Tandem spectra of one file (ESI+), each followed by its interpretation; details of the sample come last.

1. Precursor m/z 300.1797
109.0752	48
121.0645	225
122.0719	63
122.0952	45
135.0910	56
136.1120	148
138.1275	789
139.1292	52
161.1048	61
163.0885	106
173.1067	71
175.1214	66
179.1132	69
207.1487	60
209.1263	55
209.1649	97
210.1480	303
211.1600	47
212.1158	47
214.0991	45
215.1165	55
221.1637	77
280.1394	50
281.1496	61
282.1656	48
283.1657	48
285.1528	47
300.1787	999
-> Mass differences fit C6H10O5 to 138.1275. Formula candidates: C15H26NO5+ 0.86. The first would be C15H25NO5 as [M+H]+. If C15H26NO5+: fragment formulas: 210.1480 C12H20NO2+, 138.1275 C9H16N+, 136.1120 C9H14N+, 122.0952 C8H12N+, 121.0645 C8H9O+. Observed at 74 s.

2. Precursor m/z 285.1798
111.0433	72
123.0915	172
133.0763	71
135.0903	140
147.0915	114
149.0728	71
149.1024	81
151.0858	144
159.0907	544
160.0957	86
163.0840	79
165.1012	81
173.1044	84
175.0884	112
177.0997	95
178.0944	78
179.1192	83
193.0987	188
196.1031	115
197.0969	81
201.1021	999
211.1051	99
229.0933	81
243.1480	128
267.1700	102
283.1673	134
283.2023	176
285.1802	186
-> Mass differences fit H2O to 267.1700. Fragments with one fitting formula: 123.0915 C7H11N2+. Formula candidates: C14H25N2O4+ 0.47. Observed at 72 s.

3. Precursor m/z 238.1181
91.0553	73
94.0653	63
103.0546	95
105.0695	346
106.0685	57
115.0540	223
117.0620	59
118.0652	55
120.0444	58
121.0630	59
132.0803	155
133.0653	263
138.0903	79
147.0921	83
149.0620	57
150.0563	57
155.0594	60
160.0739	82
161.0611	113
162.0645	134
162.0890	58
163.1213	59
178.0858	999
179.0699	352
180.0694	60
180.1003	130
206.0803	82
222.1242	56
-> Fragments with one fitting formula: 132.0803 C9H10N+, 118.0652 C8H8N+, 115.0540 C9H7+, 105.0695 C8H9+, 103.0546 C8H7+, 94.0653 C6H8N+. Formula candidates: C11H16N3O3+ 0.41. Observed at 76 s.

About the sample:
Sample origin: Solanum tuberosum
MS platform: maXis
Preparation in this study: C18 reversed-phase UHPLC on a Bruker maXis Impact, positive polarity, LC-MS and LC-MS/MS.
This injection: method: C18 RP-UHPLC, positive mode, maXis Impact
Study: Food potato 2018
Accession: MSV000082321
